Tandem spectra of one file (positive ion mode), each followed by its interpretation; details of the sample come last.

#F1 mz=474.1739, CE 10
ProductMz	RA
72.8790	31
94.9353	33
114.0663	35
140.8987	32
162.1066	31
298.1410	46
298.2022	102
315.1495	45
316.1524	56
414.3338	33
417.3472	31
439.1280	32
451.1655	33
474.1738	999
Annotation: Precursor loses C6H8O6 to 298.1410. The ion is C22H29NNaO9+. This ion alone may not settle the call.

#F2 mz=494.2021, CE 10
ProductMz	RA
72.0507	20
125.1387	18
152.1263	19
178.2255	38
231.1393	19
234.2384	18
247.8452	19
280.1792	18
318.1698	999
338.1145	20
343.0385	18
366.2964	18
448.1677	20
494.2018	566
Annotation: Precursor loses C6H8O6 to 318.1698. The ion is C24H32NO10+. A better scan would help confirm this. (p = 0.91).

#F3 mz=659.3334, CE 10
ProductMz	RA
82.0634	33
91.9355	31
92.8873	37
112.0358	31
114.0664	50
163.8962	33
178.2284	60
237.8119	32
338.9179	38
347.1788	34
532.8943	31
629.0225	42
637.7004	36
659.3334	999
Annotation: Best ion formula, uncertain: C38H47N2O8+. A better scan would help confirm this.

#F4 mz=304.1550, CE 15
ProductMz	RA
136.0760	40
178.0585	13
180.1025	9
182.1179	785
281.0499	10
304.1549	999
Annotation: Fragments with one fitting formula: 136.0760 C8H10NO+. Tentative formulas, best first: C17H22NO4+, score 0.77. If right, neutral C17H21NO4, [M+H]+.

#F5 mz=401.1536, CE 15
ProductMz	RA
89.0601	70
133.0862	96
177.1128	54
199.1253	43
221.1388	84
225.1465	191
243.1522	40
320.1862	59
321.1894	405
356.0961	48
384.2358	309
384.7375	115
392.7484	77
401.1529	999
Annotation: Precursor loses C2H7N to 356.0961. Fragments with one fitting formula: 133.0862 C6H13O3+, 89.0601 C4H9O2+. Commonly read as 133.0862 (polyethylene glycol unit), 89.0601 (polyethylene glycol unit), though other structures fit.

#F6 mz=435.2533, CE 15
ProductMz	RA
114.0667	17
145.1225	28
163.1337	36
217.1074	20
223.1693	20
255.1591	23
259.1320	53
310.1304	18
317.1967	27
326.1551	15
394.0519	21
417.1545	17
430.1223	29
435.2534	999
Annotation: Best ion formula, uncertain: C28H35O4+.

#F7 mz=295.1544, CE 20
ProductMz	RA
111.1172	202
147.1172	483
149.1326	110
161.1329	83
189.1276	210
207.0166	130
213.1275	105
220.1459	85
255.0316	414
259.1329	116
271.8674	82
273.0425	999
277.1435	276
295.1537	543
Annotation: Precursor loses H2O to 277.1435, 2 H2O to 259.1329. Likely formula C16H22O5 ([M+H]+, ion C16H23O5+).

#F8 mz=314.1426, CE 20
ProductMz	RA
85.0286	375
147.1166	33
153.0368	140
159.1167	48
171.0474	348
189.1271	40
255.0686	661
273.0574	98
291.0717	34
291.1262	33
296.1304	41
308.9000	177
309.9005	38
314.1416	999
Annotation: Precursor loses C3H9N to 255.0686. Best ion formula, uncertain: C15H24NO4S+. (p = 0.59).

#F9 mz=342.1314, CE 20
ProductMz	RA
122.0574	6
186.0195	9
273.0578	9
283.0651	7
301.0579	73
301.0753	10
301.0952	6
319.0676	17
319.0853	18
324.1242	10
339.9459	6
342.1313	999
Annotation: Best ion formula, uncertain: C17H21NNaO5+. This ion alone may not settle the call.

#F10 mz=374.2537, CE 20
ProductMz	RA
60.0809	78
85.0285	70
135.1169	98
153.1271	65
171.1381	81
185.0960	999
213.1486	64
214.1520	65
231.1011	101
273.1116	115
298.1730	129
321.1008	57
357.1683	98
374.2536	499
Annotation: Fragments with one fitting formula: 171.1381 C10H19O2+, 135.1169 C10H15+, 60.0809 C3H10N+. Tentative formulas, best first: C19H36NO6+, score 0.29.

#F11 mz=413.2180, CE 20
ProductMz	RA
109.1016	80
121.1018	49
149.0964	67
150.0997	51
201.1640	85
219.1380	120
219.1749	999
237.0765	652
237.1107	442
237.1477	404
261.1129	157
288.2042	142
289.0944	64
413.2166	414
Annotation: Fragments with one fitting formula: 149.0964 C10H13O+, 109.1016 C8H13+.

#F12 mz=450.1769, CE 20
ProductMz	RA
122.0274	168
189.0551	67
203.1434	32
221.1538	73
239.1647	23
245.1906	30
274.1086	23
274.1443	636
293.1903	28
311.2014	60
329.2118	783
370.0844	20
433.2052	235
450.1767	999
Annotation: Precursor loses C6H8O6 to 274.1443. The ion is C22H28NO9+. A better scan would help confirm this.

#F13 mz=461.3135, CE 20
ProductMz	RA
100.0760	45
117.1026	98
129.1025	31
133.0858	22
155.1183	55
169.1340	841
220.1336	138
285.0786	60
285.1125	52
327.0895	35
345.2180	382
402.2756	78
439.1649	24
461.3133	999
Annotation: Fragments with one fitting formula: 169.1340 C9H17N2O+, 155.1183 C8H15N2O+, 117.1026 C5H13N2O+.

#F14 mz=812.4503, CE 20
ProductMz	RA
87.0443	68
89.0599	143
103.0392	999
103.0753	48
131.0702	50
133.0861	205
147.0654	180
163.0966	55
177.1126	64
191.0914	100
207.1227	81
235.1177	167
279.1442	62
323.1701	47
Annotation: Fragments with one fitting formula: 147.0654 C6H11O4+, 133.0861 C6H13O3+, 103.0392 C4H7O3+. Commonly read as 133.0861 (polyethylene glycol unit), though other structures fit.

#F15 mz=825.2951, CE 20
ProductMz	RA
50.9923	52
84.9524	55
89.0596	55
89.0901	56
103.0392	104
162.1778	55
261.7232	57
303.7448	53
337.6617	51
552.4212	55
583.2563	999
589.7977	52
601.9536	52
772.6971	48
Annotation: Fragments with one fitting formula: 103.0392 C4H7O3+, 89.0596 C4H9O2+.

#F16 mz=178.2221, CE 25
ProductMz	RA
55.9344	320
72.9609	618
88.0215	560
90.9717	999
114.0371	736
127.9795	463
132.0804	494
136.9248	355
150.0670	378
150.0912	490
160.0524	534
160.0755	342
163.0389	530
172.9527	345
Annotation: Unassigned.

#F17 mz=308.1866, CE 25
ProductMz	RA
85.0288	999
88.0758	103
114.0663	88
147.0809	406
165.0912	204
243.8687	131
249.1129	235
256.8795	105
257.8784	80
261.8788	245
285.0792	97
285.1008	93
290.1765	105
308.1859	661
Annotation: Precursor loses H2O to 290.1765, C3H9N to 249.1129. Best ion formula, uncertain: C17H26NO4+. (p = 0.57).

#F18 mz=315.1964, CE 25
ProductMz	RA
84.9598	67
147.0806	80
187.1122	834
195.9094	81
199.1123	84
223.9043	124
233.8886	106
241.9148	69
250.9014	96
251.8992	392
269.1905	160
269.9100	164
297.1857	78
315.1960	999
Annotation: Precursor loses CH2O2 to 269.1905. Likely CC(C)c1ccc2c(c1)C(=O)CC1C(C)(C(=O)O)CCCC21C or a close isomer (C20H26O3, [M+H]+). Likely class: Prenol lipids. (p = 0.71).
Possible structures for C20H26O3 [M+H]+ (probability): CC(C)c1ccc2c(c1)C(=O)CC1C(C)(C(=O)O)CCCC21C (0.13); CC(C)c1ccc2c(c1)C(=O)CC1C(C)(OC=O)CCCC21C (0.04); C=CCOc1ccc2c(c1)C1(C)CCCC(C)(C(=O)O)C1CC2 (0.03); other (0.80)

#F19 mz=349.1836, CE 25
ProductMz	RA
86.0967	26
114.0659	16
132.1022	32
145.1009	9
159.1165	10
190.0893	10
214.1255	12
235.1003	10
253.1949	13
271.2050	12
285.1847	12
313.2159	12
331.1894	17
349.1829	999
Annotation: Fragments with one fitting formula: 132.1022 C6H14NO2+, 114.0659 C4H8N3O+, 86.0967 C5H12N+. Commonly read as 86.0967 (leucine or isoleucine immonium), though other structures fit.

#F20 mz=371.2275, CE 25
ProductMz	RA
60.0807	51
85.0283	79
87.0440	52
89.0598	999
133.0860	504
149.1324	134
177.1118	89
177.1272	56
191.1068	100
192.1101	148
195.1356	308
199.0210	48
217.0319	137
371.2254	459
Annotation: Tentatively Octaethylene glycol, OCCOCCOCCOCCOCCOCCOCCOCCO (C16H34O9, [M+H]+). (p = 0.53).
Possible structures for C16H34O9 [M+H]+ (probability): Octaethylene glycol, OCCOCCOCCOCCOCCOCCOCCOCCO (0.53); other (0.47)

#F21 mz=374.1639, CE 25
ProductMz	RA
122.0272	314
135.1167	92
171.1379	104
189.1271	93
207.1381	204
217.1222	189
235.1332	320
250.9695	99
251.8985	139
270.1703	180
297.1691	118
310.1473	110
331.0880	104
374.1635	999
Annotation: Precursor loses CH2O2 + H2O to 310.1473. Best ion formula, uncertain: C17H28NO6S+. (p = 0.84).

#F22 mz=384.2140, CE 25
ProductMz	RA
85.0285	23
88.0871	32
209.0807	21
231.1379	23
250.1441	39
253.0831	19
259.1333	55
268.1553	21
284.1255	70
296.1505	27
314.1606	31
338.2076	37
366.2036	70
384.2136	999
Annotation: Precursor loses H2O to 366.2036, CH2O2 to 338.2076. Best ion formula, uncertain: C18H30N3O6+. A better scan would help confirm this. (p = 0.85).

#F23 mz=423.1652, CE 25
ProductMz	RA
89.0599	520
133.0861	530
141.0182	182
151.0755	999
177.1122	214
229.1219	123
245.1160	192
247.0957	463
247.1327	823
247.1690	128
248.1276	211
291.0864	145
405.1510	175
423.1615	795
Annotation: Precursor loses C6H8O6 to 247.1327. Fragments with one fitting formula: 151.0755 C9H11O2+, 133.0861 C6H13O3+, 89.0599 C4H9O2+. Commonly read as 133.0861 (polyethylene glycol unit), 89.0599 (polyethylene glycol unit), though other structures fit.

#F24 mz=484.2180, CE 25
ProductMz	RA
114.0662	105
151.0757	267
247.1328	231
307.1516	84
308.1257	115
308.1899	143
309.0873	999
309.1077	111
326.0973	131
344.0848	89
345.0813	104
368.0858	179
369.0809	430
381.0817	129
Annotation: Fragments with one fitting formula: 151.0757 C9H11O2+, 114.0662 C4H8N3O+.

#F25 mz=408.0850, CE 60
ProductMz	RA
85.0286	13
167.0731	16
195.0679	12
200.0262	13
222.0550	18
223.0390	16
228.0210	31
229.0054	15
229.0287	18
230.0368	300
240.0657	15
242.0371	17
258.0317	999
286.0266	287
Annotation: [M+H]+ of C19H18ClNO7; a weak lead is CCOC(=O)c1c(COCC(=O)O)nc(C)c(C(=O)O)c1-c1ccccc1Cl or something close to it. Likely class: Benzene and substituted derivatives. (p = 0.51).
Possible structures for C19H18ClNO7 [M+H]+ (probability): CCOC(=O)c1c(COCC(=O)O)nc(C)c(C(=O)O)c1-c1ccccc1Cl (0.34); COC(=O)c1c(C)nc(COCC(=O)O)c(C(=O)OC)c1-c1ccccc1Cl (in silico) (0.06); other (0.60)

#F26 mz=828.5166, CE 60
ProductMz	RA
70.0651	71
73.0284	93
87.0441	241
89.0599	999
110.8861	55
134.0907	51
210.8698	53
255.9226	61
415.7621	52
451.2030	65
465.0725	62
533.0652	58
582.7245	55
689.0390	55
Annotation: Fragments with one fitting formula: 89.0599 C4H9O2+, 87.0441 C4H7O2+, 73.0284 C3H5O2+. Commonly read as 89.0599 (polyethylene glycol unit), though other structures fit.

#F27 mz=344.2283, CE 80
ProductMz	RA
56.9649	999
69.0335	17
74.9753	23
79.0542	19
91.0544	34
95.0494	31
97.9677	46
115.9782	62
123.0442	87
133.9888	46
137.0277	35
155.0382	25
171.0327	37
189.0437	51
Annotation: The ion is C14H34NO8+. A better scan would help confirm this. Some main peaks are unassigned, so the spectrum may be mixed.

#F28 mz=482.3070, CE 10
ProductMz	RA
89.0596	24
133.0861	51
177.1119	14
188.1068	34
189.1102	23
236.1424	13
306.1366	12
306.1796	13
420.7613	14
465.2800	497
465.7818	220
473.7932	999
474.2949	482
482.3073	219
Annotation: Precursor loses NH3 to 465.2800. Fragments with one fitting formula: 133.0861 C6H13O3+.

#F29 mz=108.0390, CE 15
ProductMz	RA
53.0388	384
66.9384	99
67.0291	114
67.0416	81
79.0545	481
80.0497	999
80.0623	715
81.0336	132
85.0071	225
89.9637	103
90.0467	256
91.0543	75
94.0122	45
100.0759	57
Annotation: No annotation.

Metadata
Species named by the depositors: Homo sapiens
Study: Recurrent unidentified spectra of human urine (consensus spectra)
